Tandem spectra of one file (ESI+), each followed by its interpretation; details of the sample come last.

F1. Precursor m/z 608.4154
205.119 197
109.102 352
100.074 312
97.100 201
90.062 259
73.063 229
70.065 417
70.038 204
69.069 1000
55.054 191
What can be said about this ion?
Best ion formula, uncertain: C34H58NO8+. Confidence 0.82. RT = 11.5 min.
Peaks: 109.102: C8H13+; 97.100: C7H13+; 70.065: C4H8N+; 69.069: C5H9+; 55.054: C4H7+

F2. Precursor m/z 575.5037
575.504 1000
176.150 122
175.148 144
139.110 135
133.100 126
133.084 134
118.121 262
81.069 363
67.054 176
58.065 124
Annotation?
Small ions: 67.054 C5H7+, 58.065 C3H8N+. RT = 11.5 min

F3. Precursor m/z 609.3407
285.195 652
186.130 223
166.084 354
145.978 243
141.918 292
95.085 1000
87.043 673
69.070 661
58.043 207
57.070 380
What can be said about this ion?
Tentatively Cc1cc(CCC(=O)OCCOCCOCCOC(=O)CCc2cc(C)c(O)c(C(C)(C)C)c2)cc(C(C)(C)C)c1O (C34H50O8, [M+Na]+). Likely class: Benzene and substituted derivatives. This ion alone may not settle the call. Confidence 0.62. RT = 11.5 min.
Peaks: 95.085: C7H11+; 69.070: C5H9+; 57.070: C4H9+

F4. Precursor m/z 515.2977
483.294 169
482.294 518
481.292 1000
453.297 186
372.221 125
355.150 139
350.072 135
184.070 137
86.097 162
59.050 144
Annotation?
Small ions: 86.097 C5H12N+. Possible markers: 86.097 (leucine or isoleucine immonium). RT = 11.6 min

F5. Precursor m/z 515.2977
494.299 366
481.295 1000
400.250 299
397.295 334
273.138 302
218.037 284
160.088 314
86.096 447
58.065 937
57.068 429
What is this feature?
Small ions: 58.065 C3H8N+. RT = 11.6 min

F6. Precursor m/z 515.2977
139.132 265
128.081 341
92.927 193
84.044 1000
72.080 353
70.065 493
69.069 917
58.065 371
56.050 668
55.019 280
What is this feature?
Small ions: 84.044 C4H6NO+, 58.065 C3H8N+. Possible markers: 84.044 (glutamate or glutamine fragment). RT = 11.6 min

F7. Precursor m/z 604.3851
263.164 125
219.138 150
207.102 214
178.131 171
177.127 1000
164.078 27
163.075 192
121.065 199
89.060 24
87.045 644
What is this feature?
[M+NH4]+ of C34H50O8, probably Cc1cc(CCC(=O)OCCOCCOCCOC(=O)CCc2cc(C)c(O)c(C(C)(C)C)c2)cc(C(C)(C)C)c1O. Likely class: Benzene and substituted derivatives. Confidence 0.84. RT = 11.6 min.
Peaks: 263.164: C16H23O3+ (piece *CCOC(=O)CCc1cc(C)c(O)c(C(C)(C)C)c1); 219.138: C14H19O2+ (piece *C(=O)CCc1cc(C)c(O)c(C(C)(C)C)c1); 207.102: C12H15O3+; 177.127: C12H17O+ (piece *Cc1cc(C)c(O)c(C(C)(C)C)c1); 163.075: C10H11O2+; 121.065: C8H9O+; 87.045: C4H7O2+
Candidates for C34H50O8 [M+NH4]+, with the chance of each: Cc1cc(CCC(=O)OCCOCCOCCOC(=O)CCc2cc(C)c(O)c(C(C)(C)C)c2)cc(C(C)(C)C)c1O 84%; something else 16%

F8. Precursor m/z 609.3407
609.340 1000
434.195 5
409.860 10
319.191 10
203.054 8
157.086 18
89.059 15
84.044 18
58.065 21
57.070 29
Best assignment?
Tentatively Cc1cc(CCC(=O)OCCOCCOCCOC(=O)CCc2cc(C)c(O)c(C(C)(C)C)c2)cc(C(C)(C)C)c1O (C34H50O8, [M+Na]+). Likely class: Benzene and substituted derivatives. This ion alone may not settle the call. Confidence 0.69. RT = 11.6 min.
Peaks: 609.340: precursor; 319.191: C19H27O4+; 157.086: C8H13O3+; 57.070: C4H9+

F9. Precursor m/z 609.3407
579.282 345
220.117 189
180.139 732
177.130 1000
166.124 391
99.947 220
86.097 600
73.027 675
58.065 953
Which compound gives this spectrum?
Small ions: 86.097 C5H12N+, 58.065 C3H8N+. Possible markers: 86.097 (leucine or isoleucine immonium). RT = 11.6 min

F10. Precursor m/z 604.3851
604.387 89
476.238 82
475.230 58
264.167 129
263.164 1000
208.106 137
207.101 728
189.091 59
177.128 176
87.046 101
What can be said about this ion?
[M+NH4]+ of C34H50O8, probably Cc1cc(CCC(=O)OCCOCCOCCOC(=O)CCc2cc(C)c(O)c(C(C)(C)C)c2)cc(C(C)(C)C)c1O. Likely class: Benzene and substituted derivatives. Confidence 0.73. RT = 11.6 min.
Peaks: 604.387: precursor; 263.164: C16H23O3+ (piece *CCOC(=O)CCc1cc(C)c(O)c(C(C)(C)C)c1); 207.101: C12H15O3+; 189.091: C12H13O2+; 177.128: C12H17O+ (piece *Cc1cc(C)c(O)c(C(C)(C)C)c1)
Candidates for C34H50O8 [M+NH4]+, with the chance of each: Cc1cc(CCC(=O)OCCOCCOCCOC(=O)CCc2cc(C)c(O)c(C(C)(C)C)c2)cc(C(C)(C)C)c1O 73%; Cc1cc(O)c(C(C)(C)C)cc1CCC(=O)OCCOCCOCCOC(=O)CCc1cc(C(C)(C)C)c(O)cc1C 5%; something else 22%

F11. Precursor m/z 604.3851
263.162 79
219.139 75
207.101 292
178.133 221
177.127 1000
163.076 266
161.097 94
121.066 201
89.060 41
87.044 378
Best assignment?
[M+NH4]+ of C34H50O8, probably Cc1cc(CCC(=O)OCCOCCOCCOC(=O)CCc2cc(C)c(O)c(C(C)(C)C)c2)cc(C(C)(C)C)c1O. Likely class: Benzene and substituted derivatives. Confidence 0.83. RT = 11.6 min.
Peaks: 219.139: C14H19O2+ (piece *C(=O)CCc1cc(C)c(O)c(C(C)(C)C)c1); 207.101: C12H15O3+; 177.127: C12H17O+ (piece *Cc1cc(C)c(O)c(C(C)(C)C)c1); 163.076: C10H11O2+; 161.097: C11H13O+; 121.066: C8H9O+; 87.044: C4H7O2+
Candidates for C34H50O8 [M+NH4]+, with the chance of each: Cc1cc(CCC(=O)OCCOCCOCCOC(=O)CCc2cc(C)c(O)c(C(C)(C)C)c2)cc(C(C)(C)C)c1O 83%; something else 17%

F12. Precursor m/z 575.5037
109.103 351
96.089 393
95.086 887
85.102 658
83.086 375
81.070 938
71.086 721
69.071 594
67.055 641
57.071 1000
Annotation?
C37H67O4+; most likely C37H68O5 as [M+H-H2O]+. No structure assigned. Likely class: Glycerolipids. Confidence 0.89. RT = 11.6 min.
Peaks: 95.086: C7H11+; 85.102: C6H13+; 83.086: C6H11+; 81.070: C6H9+; 71.086: C5H11+; 69.071: C5H9+; 67.055: C5H7+; 57.071: C4H9+

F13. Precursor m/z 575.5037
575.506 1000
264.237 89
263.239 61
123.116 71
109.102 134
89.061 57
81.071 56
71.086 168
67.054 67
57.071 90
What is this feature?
Best ion formula, uncertain: C37H67O4+. Confidence 0.63. RT = 11.6 min.
Peaks: 575.506: precursor; 123.116: C9H15+; 109.102: C8H13+; 81.071: C6H9+; 71.086: C5H11+; 67.054: C5H7+; 57.071: C4H9+

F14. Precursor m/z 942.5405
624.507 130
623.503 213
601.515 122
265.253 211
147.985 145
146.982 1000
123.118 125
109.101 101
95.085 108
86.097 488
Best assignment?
Small ions: 109.101 C8H13+, 86.097 C5H12N+. Possible markers: 86.097 (leucine or isoleucine immonium). RT = 11.7 min

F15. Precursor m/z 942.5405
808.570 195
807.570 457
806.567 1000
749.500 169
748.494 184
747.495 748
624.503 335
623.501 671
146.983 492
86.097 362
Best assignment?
Small ions: 86.097 C5H12N+. Possible markers: 86.097 (leucine or isoleucine immonium). RT = 11.7 min

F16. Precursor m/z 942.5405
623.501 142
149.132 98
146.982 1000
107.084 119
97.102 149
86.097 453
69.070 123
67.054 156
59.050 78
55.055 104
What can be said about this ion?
Small ions: 67.054 C5H7+. RT = 11.7 min

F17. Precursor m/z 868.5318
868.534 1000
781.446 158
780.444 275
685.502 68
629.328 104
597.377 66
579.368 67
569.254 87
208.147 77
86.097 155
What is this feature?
Small ions: 86.097 C5H12N+. Possible markers: 86.097 (leucine or isoleucine immonium). RT = 11.8 min

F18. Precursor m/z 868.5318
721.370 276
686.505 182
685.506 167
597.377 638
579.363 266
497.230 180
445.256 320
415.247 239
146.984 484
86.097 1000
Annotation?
No annotation. RT = 11.8 min

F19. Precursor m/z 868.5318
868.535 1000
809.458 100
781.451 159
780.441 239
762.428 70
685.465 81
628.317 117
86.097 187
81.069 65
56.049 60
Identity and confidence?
Losses from the precursor: C3H9N to 809.458. Small ions: 86.097 C5H12N+. Possible markers: 86.097 (leucine or isoleucine immonium). RT = 11.8 min

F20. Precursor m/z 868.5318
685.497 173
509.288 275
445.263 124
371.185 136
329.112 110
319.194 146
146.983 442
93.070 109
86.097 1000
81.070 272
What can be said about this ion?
Small ions: 93.070 C7H9+, 86.097 C5H12N+, 81.070 C6H9+. Possible markers: 86.097 (leucine or isoleucine immonium). RT = 11.8 min

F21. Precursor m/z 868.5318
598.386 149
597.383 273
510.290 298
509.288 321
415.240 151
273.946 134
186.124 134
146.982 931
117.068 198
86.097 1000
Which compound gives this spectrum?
Small ions: 86.097 C5H12N+. RT = 11.8 min

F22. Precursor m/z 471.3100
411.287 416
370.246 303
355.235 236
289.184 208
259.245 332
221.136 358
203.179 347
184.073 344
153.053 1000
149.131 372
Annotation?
Unknown. RT = 11.8 min

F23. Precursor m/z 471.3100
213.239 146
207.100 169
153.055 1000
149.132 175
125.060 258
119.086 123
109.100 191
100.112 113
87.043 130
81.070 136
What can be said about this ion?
Best ion formula, uncertain: C29H43O5+. This scan alone may not settle the call. Confidence 0.80. RT = 11.8 min.
Peaks: 153.055: C8H9O3+; 149.132: C11H17+; 125.060: C7H9O2+; 119.086: C9H11+; 81.070: C6H9+
Candidates for C29H42O5 [M+H]+, with the chance of each: Sesquicillin A, C=C1CCC2C(C)(CCC=C(C)C)C(OC(C)=O)CCC2(C)C1Cc1c(O)c(C)c(C)oc1=O 10%; something else 90%

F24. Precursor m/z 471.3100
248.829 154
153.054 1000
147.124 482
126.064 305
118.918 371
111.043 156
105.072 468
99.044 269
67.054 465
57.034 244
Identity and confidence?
Best ion formula, uncertain: C29H43O5+. This scan alone may not settle the call. RT = 11.8 min

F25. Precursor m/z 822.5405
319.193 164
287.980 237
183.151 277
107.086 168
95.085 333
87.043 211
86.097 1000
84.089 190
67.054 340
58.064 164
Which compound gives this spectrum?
Small ions: 107.086 C8H11+, 67.054 C5H7+. RT = 11.9 min

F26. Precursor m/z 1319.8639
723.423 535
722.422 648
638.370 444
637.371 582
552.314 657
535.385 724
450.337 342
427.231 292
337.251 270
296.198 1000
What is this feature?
Unknown. RT = 11.9 min

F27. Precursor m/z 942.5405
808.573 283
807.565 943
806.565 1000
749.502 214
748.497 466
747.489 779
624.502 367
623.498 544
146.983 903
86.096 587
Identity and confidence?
Small ions: 86.096 C5H12N+. Possible markers: 86.096 (leucine or isoleucine immonium). RT = 12.0 min

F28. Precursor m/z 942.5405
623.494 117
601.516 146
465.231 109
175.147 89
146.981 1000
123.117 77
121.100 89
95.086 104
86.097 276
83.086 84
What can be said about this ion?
Small ions: 123.117 C9H15+, 95.086 C7H11+, 86.097 C5H12N+. Possible markers: 86.097 (leucine or isoleucine immonium). RT = 12.0 min

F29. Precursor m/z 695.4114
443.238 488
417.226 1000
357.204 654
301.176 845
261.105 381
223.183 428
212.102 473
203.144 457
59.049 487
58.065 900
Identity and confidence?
Small ions: 59.049 C3H7O+, 58.065 C3H8N+. RT = 12.0 min

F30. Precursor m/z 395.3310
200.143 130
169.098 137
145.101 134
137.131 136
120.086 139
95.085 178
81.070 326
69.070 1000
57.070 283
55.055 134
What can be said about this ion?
Best ion formula, uncertain: C28H43O+. Confidence 0.84. RT = 12.0 min.
Peaks: 145.101: C11H13+; 95.085: C7H11+; 81.070: C6H9+; 69.070: C5H9+; 57.070: C4H9+; 55.055: C4H7+

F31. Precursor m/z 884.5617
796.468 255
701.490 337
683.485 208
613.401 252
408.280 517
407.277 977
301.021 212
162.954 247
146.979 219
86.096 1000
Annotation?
Small ions: 86.096 C5H12N+. Possible markers: 86.096 (leucine or isoleucine immonium). RT = 12.1 min

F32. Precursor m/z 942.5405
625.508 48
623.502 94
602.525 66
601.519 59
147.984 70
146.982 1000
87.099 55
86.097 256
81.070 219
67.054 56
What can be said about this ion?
Small ions: 86.097 C5H12N+, 81.070 C6H9+. Possible markers: 86.097 (leucine or isoleucine immonium). RT = 12.1 min

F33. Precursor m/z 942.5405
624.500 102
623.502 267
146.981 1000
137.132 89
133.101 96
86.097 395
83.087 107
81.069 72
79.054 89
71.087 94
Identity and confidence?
Small ions: 137.132 C10H17+, 133.101 C10H13+, 86.097 C5H12N+. Possible markers: 86.097 (leucine or isoleucine immonium). RT = 12.2 min

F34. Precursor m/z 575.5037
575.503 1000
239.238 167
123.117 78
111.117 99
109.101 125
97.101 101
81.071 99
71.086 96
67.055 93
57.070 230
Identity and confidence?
C37H67O4+; most likely C37H68O5 as [M+H-H2O]+. No structure assigned. Confidence 0.82. RT = 12.2 min.
Peaks: 575.503: precursor; 239.238: C16H31O+; 123.117: C9H15+; 111.117: C8H15+; 109.101: C8H13+; 97.101: C7H13+; 81.071: C6H9+; 71.086: C5H11+; 67.055: C5H7+; 57.070: C4H9+

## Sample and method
Organism: Tolypocladium inflatum
Acquired on: 6545 Q-TOF LC/MS
Preparation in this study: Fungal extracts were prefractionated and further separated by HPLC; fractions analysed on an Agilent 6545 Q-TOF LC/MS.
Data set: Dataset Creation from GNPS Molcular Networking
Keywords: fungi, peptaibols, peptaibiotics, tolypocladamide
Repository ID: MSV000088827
